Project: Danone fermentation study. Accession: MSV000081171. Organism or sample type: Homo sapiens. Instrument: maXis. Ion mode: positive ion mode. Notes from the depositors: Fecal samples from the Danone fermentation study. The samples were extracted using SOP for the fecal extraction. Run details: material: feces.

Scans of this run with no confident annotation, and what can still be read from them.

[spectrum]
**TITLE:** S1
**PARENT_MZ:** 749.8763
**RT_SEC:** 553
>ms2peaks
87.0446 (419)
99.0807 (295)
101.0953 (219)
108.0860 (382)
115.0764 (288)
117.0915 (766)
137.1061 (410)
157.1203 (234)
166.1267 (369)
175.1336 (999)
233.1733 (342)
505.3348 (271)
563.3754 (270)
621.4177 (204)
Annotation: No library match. No formula scored well. By mass alone: 117.0915 C6H13O2+, 99.0807 C6H11O+, 87.0446 C4H7O2+.

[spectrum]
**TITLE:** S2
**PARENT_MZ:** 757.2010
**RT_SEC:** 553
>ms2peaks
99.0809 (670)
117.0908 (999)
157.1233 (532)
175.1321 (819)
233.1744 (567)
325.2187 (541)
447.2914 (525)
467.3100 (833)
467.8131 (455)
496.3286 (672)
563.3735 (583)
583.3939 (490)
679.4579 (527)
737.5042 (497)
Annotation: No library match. No formula scored well. By mass alone: 99.0809 C6H11O+.

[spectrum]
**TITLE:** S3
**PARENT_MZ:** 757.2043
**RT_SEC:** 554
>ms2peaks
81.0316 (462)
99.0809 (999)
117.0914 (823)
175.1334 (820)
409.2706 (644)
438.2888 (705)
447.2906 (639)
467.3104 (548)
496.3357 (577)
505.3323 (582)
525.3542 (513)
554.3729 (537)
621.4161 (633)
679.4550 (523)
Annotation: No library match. No formula scored well. By mass alone: 117.0914 C6H13O2+, 99.0809 C6H11O+.

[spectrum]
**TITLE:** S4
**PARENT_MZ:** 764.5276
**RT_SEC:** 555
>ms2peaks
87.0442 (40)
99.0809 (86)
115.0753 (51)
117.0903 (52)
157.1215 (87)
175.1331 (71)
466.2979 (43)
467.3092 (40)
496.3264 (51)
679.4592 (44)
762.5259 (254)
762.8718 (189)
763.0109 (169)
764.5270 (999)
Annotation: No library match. No formula scored well. By mass alone: 99.0809 C6H11O+, 87.0442 C4H7O2+.

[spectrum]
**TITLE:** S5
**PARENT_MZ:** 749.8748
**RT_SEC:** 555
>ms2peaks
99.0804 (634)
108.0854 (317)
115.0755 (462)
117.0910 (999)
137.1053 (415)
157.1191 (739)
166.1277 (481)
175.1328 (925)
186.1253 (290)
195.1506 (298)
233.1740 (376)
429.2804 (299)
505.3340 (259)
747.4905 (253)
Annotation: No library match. No formula scored well. By mass alone: 115.0755 C6H11O2+.

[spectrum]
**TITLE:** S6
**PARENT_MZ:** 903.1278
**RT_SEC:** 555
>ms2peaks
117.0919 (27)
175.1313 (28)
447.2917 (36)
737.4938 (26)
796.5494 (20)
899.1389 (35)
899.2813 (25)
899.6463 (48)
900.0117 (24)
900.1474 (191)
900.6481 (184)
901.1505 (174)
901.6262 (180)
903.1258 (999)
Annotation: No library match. No formula scored well. By mass alone: 117.0919 C6H13O2+.

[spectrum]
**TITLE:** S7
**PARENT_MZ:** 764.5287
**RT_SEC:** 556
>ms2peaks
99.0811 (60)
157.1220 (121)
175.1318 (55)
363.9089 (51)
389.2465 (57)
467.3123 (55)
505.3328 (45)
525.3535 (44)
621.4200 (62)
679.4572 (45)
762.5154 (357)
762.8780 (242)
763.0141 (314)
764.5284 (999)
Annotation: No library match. No formula scored well. By mass alone: 99.0811 C6H11O+.

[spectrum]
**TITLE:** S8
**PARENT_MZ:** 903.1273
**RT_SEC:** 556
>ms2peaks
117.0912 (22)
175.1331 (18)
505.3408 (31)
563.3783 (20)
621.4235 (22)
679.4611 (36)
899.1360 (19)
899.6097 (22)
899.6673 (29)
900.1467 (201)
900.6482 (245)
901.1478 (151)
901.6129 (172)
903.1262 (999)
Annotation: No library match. No formula scored well. By mass alone: 117.0912 C6H13O2+.

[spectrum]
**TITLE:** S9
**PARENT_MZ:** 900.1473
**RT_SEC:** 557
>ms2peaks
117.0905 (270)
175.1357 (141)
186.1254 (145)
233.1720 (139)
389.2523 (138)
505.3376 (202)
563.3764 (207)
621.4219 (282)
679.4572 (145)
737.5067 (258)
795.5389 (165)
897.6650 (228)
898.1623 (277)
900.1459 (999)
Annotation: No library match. No formula scored well.

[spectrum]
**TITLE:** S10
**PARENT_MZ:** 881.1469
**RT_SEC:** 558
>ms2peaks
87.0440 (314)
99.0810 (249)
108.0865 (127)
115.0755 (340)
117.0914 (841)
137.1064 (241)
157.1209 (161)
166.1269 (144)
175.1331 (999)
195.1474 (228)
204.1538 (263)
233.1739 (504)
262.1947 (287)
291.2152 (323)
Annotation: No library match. No formula scored well. By mass alone: 137.1064 C8H13N2+, 117.0914 C6H13O2+, 115.0755 C6H11O2+, 99.0810 C6H11O+, 87.0440 C4H7O2+.

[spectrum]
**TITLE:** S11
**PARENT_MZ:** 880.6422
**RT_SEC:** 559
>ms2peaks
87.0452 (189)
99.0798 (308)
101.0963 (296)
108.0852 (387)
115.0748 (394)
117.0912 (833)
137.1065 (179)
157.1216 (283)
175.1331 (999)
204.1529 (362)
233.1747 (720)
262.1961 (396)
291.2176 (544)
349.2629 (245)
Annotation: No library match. No formula scored well. By mass alone: 137.1065 C8H13N2+, 117.0912 C6H13O2+, 101.0963 C6H13O+.

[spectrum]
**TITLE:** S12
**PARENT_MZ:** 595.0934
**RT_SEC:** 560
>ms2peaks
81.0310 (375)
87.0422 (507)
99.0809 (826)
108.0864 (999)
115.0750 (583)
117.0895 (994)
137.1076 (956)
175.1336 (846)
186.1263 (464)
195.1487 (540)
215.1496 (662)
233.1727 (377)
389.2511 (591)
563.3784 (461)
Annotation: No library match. No formula scored well. By mass alone: 137.1076 C8H13N2+, 99.0809 C6H11O+.

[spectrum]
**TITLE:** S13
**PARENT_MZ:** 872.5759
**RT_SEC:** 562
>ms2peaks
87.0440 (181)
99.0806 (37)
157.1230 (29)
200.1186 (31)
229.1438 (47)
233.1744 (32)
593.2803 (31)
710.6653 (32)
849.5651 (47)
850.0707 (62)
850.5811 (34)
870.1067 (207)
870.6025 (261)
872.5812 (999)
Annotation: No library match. No formula scored well. By mass alone: 157.1230 C9H17O2+, 99.0806 C6H11O+, 87.0440 C4H7O2+.

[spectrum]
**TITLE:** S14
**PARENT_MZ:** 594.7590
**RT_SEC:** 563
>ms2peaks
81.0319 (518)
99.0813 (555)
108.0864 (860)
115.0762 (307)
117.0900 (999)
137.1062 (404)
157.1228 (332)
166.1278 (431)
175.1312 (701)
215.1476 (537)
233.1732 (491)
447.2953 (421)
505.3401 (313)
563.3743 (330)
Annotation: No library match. No formula scored well. By mass alone: 157.1228 C9H17O2+, 115.0762 C6H11O2+, 99.0813 C6H11O+.

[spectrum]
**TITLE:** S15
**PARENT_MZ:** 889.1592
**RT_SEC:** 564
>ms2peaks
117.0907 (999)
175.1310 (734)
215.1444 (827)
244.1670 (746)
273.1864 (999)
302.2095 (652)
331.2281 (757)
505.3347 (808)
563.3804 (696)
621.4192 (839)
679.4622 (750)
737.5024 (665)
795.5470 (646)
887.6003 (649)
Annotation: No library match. No formula scored well.

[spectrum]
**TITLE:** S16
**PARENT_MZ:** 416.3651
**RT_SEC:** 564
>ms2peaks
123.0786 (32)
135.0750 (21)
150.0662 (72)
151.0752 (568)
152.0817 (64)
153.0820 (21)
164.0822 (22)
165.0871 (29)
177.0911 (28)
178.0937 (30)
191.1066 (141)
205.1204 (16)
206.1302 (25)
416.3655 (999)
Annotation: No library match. Formula candidates: C24H51NO2P+, score 0.11. By mass alone: 152.0817 C7H10N3O+.

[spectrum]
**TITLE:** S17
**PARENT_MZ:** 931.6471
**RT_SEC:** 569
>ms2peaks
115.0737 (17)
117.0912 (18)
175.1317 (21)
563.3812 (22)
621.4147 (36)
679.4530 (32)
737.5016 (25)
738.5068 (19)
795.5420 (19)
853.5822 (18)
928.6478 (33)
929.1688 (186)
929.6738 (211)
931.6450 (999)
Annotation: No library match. No formula scored well. By mass alone: 117.0912 C6H13O2+.

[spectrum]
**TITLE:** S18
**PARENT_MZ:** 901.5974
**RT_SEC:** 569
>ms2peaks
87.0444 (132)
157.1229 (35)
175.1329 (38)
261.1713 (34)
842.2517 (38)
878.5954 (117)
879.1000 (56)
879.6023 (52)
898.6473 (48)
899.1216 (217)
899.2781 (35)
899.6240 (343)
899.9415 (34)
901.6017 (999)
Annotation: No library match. No formula scored well. By mass alone: 157.1229 C9H17O2+, 87.0444 C4H7O2+.

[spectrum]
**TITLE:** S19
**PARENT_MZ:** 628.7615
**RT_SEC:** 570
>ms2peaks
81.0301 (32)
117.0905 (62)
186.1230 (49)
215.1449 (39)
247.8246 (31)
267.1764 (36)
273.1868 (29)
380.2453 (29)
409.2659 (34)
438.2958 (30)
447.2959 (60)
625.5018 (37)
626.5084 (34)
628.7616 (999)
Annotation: Likely inorganic or metal-containing ion. This scan alone may not settle the call. (p = 0.78)

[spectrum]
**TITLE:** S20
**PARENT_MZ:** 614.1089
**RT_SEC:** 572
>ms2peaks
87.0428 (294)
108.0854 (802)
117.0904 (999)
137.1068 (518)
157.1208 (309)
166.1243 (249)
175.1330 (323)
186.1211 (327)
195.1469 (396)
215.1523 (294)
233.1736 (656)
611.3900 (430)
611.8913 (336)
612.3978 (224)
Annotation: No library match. No formula scored well. By mass alone: 137.1068 C8H13N2+.

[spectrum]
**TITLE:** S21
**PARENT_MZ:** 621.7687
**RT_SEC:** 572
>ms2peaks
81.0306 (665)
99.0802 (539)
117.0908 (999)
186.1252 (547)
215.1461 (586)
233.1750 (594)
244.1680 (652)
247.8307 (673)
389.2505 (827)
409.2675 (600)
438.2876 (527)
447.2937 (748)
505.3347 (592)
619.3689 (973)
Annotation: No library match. No formula scored well.

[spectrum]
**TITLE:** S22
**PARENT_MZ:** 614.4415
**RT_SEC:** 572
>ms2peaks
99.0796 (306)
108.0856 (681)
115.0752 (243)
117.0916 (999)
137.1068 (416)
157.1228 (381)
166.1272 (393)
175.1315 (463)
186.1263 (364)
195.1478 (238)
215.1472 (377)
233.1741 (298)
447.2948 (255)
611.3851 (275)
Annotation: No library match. No formula scored well. By mass alone: 157.1228 C9H17O2+, 137.1068 C8H13N2+, 117.0916 C6H13O2+.

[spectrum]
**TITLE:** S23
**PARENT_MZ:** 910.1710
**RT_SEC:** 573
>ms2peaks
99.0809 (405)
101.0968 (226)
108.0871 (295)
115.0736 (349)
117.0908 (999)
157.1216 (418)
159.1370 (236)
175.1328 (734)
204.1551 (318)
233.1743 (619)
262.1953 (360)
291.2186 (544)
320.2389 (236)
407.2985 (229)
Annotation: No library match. No formula scored well. By mass alone: 101.0968 C6H13O+, 99.0809 C6H11O+.

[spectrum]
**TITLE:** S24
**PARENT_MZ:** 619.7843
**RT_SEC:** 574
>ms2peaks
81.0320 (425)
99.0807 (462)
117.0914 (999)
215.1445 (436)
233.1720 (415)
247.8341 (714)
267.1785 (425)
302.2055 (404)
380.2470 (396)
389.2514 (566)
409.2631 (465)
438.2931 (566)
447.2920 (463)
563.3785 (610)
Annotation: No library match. No formula scored well. By mass alone: 117.0914 C6H13O2+, 99.0807 C6H11O+.

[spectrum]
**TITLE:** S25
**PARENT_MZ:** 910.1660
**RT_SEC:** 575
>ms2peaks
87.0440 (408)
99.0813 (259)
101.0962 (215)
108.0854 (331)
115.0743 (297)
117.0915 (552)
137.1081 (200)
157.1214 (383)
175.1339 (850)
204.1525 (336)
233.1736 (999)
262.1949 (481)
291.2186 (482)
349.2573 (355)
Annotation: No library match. No formula scored well. By mass alone: 137.1081 C8H13N2+, 117.0915 C6H13O2+, 101.0962 C6H13O+, 99.0813 C6H11O+, 87.0440 C4H7O2+.

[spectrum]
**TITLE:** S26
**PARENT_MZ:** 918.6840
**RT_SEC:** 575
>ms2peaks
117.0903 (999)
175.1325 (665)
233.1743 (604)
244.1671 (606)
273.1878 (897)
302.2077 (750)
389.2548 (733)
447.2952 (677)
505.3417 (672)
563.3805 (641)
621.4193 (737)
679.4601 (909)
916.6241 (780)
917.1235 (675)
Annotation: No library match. No formula scored well.

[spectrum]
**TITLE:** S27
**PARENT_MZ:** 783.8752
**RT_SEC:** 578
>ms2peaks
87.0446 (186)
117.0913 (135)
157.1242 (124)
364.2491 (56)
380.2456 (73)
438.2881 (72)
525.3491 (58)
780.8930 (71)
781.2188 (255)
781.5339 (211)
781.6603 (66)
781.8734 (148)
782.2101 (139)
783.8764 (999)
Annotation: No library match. No formula scored well. By mass alone: 117.0913 C6H13O2+, 87.0446 C4H7O2+.

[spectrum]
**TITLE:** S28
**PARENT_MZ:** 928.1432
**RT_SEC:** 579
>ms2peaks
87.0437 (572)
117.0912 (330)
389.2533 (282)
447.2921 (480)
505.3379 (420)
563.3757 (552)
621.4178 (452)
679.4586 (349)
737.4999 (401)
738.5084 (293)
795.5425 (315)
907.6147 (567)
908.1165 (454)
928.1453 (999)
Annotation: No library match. No formula scored well. By mass alone: 117.0912 C6H13O2+, 87.0437 C4H7O2+.

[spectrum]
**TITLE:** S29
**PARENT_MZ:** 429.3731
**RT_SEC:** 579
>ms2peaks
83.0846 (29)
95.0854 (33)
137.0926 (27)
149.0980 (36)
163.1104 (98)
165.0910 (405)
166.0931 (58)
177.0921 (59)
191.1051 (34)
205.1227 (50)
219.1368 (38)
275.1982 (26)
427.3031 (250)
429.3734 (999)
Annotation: Composition C29H49O2+; not identified further. This scan alone may not settle the call.
